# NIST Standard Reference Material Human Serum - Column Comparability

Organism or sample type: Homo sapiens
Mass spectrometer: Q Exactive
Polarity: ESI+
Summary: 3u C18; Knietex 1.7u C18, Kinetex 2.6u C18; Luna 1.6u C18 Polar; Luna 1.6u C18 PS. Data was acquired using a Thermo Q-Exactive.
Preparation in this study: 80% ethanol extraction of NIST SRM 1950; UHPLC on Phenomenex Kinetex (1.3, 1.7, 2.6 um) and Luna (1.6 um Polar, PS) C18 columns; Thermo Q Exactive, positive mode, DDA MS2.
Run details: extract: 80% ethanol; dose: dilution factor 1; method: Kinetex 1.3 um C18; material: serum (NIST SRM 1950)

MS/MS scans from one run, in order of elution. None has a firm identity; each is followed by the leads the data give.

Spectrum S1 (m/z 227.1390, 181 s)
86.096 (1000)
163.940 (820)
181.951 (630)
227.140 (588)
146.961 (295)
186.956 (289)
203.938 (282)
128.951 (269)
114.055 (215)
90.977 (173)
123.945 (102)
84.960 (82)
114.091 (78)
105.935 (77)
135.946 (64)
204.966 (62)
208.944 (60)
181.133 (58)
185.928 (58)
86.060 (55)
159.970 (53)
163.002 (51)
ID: Likely formula C11H18N2O3 ([M+H]+, ion C11H19N2O3+). Some main peaks are unassigned, so the spectrum may be mixed.

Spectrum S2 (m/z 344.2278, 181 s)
89.060 (1000) C4H9O2+
133.086 (616) C6H13O3+
327.201 (243) C14H31O8+ (loss of NH3)
177.112 (175) C8H17O4+ (loss of C6H17NO4)
283.173 (27)
107.070 (24)
87.044 (21)
239.148 (21)
ID: Tentatively heptaethylene glycol, OCCOCCOCCOCCOCCOCCOCCO (C14H30O8, [M+NH4]+). Likely class: Organooxygen compounds. (p = 0.68).
Structure candidates for C14H30O8 [M+NH4]+, most likely first: heptaethylene glycol, OCCOCCOCCOCCOCCOCCOCCO, p=0.68; not listed, p=0.32

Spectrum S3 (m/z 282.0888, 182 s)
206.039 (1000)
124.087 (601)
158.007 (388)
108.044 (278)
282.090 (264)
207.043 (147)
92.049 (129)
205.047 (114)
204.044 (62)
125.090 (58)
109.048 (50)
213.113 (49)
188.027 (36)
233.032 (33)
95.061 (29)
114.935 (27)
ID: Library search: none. No confident formula. Low-mass fragments fit 124.087 C6H10N3+, 108.044 C6H6NO+, 92.049 C6H6N+.

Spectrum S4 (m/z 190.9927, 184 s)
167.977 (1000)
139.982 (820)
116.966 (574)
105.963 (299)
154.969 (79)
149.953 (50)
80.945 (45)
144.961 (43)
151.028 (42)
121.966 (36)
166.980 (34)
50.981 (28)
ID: Reads as inorganic or metal-containing ion. (p = 0.80)

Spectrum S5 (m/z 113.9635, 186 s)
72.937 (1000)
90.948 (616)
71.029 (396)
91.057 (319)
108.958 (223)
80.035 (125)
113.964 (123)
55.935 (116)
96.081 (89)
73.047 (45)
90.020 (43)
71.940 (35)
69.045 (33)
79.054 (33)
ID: Likely iron adduct ion: FeC2H4NO+. (p = 0.97)

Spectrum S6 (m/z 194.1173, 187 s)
194.117 (1000) precursor
135.044 (553) C8H7O2+ (loss of C3H9N)
58.066 (163) C3H8N+ (loss of C8H8O2)
138.066 (30)
107.049 (30) C7H7O+ (loss of C4H9NO)
136.047 (21)
170.972 (13)
141.970 (12)
ID: Likely formula C11H16NO2 ([M]+, ion C11H16NO2+). (p = 0.88).
Structure candidates for C11H16NO2 [M]+, most likely first: (4-carboxyphenyl)methyl-trimethylazanium, C[N+](C)(C)Cc1ccc(C(=O)O)cc1, p=0.56; (3-carboxyphenyl)methyl-trimethylazanium, C[N+](C)(C)Cc1cccc(C(=O)O)c1, p=0.06; not listed, p=0.38

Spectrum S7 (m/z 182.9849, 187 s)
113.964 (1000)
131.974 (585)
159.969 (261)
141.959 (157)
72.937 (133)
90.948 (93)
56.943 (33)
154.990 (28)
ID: Reads as inorganic or metal-containing ion. (p = 0.80)

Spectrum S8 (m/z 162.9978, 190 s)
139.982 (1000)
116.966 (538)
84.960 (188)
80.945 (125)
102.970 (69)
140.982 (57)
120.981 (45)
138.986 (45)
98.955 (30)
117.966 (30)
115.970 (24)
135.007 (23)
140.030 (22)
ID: Reads as inorganic or metal-containing ion. (p = 0.80)

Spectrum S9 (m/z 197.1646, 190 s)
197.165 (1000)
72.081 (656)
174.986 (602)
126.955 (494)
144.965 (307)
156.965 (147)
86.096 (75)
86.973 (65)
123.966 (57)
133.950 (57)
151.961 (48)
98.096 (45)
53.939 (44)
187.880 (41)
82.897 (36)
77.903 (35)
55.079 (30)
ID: Best ion formula, uncertain: C11H21N2O+. This spectrum alone may not be enough to confirm it.

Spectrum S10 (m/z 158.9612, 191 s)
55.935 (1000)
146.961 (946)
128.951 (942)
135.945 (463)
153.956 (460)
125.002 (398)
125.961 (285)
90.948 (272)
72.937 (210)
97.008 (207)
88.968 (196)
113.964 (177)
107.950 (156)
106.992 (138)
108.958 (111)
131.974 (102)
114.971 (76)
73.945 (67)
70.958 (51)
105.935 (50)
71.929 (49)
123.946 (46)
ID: Reads as inorganic or metal-containing ion. (p = 0.80)

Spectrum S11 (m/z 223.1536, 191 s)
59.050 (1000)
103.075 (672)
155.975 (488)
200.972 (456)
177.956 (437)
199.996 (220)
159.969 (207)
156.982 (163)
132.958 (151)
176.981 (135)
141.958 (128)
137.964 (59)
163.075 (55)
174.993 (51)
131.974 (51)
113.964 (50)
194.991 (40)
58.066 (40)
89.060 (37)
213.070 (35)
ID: Likely formula C10H22O5 ([M+H]+, ion C10H23O5+). Some main peaks are unassigned, so the spectrum may be mixed.

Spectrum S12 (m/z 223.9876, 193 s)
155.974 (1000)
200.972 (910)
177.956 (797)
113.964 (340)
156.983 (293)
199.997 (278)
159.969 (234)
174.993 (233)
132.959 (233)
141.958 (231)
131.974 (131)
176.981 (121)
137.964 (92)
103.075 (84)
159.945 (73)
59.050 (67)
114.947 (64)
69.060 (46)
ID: Reads as inorganic or metal-containing ion. (p = 0.80)

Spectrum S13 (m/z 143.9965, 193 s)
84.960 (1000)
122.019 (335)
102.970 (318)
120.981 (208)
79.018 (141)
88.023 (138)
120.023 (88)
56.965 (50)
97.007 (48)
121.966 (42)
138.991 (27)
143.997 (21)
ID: Reads as inorganic or metal-containing ion. (p = 0.80)

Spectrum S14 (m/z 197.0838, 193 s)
197.084 (1000) precursor
86.096 (367) C5H12N+ (loss of C5H2ClN)
72.081 (240) C4H10N+ (loss of C6H4ClN)
154.042 (238) C8H9ClN+ (loss of C2H5N)
174.985 (203)
126.955 (157)
144.966 (138)
156.966 (48)
84.081 (34) C5H10N+ (loss of C5H4ClN)
169.170 (32)
151.960 (32)
133.950 (30)
98.097 (25) C6H12N+ (loss of C4H2ClN)
88.978 (20)
ID: Likely 1-(3-Chlorophenyl)piperazine, Clc1cccc(N2CCNCC2)c1 (C10H13ClN2, [M+H]+). Likely class: Diazinanes. (p = 0.72).
Structure candidates for C10H13ClN2 [M+H]+, most likely first: 1-(3-Chlorophenyl)piperazine, Clc1cccc(N2CCNCC2)c1, p=0.72; not listed, p=0.28

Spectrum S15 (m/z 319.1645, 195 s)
85.028 (1000) C4H5O2+
130.065 (895) C9H8N+ (loss of C8H15NO4)
319.165 (830) precursor
176.071 (279) C10H10NO2+ (loss of C7H13NO2)
60.081 (160) C3H10N+
260.091 (129) C14H14NO4+ (loss of C3H9N)
144.102 (72) C7H14NO2+ (loss of C10H9NO2)
131.069 (28)
ID: Tentatively C[N+](C)(C)CC(CC(=O)[O-])OC(=O)Cc1c[nH]c2ccccc12 (C17H22N2O4, [M+H]+). Likely class: Indoles and derivatives. (p = 0.63).
Structure candidates for C17H22N2O4 [M+H]+, most likely first: C[N+](C)(C)CC(CC(=O)[O-])OC(=O)Cc1c[nH]c2ccccc12, p=0.63; not listed, p=0.37

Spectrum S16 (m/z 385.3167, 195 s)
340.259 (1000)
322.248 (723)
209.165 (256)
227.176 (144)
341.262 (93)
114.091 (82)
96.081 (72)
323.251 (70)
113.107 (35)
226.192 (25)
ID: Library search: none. Candidate ion formulas, none certain: C20H41N4O3+ (82% of fragment height). The first would be C20H40N4O3 as [M+H]+. If C20H41N4O3+: assigned ions: 340.259 C18H34N3O3+, 322.248 C18H32N3O2+, 227.176 C12H23N2O2+, 209.165 C12H21N2O+, 114.091 C6H12NO+, 96.081 C6H10N+. Losses from the precursor: C2H7N to 340.259.

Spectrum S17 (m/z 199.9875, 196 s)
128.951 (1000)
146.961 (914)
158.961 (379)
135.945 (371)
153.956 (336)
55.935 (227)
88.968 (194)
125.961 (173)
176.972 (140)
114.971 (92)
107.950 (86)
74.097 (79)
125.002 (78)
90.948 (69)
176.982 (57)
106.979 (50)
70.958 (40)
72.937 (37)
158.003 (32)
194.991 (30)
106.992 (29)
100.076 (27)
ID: Reads as inorganic or metal-containing ion. (p = 0.80)

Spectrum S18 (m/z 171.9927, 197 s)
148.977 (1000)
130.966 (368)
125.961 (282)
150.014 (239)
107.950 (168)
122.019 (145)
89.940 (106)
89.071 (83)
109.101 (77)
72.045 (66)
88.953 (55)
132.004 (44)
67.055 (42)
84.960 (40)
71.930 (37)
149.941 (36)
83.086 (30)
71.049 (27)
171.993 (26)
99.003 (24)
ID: Reads as inorganic or metal-containing ion. (p = 0.80)

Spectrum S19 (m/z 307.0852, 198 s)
307.085 (1000) precursor
204.043 (310) C6H10N3O3S+ (loss of C7H5N)
184.006 (257) C7H6NO3S+ (*S(=O)(=O)c1ccc(NC=O)cc1)
124.087 (246) C6H10N3+ (*Nc1nc(C)cc(C)n1)
123.079 (155) C6H9N3+•
241.108 (91) C13H13N4O+ (loss of H2O2S)
148.051 (88) C7H6N3O+ (loss of C6H9NO2S)
136.039 (77) C7H6NO2+ (loss of C6H9N3OS)
237.909 (57)
250.116 (41)
129.055 (38) C6H9O3+ (loss of C7H6N4S)
65.039 (36) C5H5+
93.033 (36) C6H5O+
70.043 (34)
ID: Likely Cc1cc(C)nc(NS(=O)(=O)c2ccc(NC=O)cc2)n1 (C13H14N4O3S, [M+H]+). Likely class: Benzene and substituted derivatives. (p = 0.71).
Structure candidates for C13H14N4O3S [M+H]+, most likely first: Cc1cc(C)nc(NS(=O)(=O)c2ccc(NC=O)cc2)n1, p=0.71; not listed, p=0.29

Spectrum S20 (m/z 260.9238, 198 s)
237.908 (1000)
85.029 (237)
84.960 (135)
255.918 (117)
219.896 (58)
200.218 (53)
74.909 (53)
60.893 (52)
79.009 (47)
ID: Reads as inorganic or metal-containing ion. A better scan would help confirm this. (p = 0.78)

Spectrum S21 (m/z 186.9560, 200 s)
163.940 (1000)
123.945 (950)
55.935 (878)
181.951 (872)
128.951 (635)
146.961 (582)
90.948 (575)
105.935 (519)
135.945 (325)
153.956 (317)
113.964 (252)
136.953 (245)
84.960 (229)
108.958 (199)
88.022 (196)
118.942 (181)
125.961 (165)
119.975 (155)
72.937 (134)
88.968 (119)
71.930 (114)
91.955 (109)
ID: Reads as inorganic or metal-containing ion. (p = 0.80)

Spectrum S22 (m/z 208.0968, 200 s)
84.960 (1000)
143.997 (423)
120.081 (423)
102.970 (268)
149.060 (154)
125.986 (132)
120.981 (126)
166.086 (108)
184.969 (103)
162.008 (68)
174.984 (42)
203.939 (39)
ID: N-acetylphenylalanine, CC(=O)NC(Cc1ccccc1)C(=O)O; C11H13NO3, [M+H]+. No standard was run. Some main peaks are unassigned, so the spectrum may be mixed.
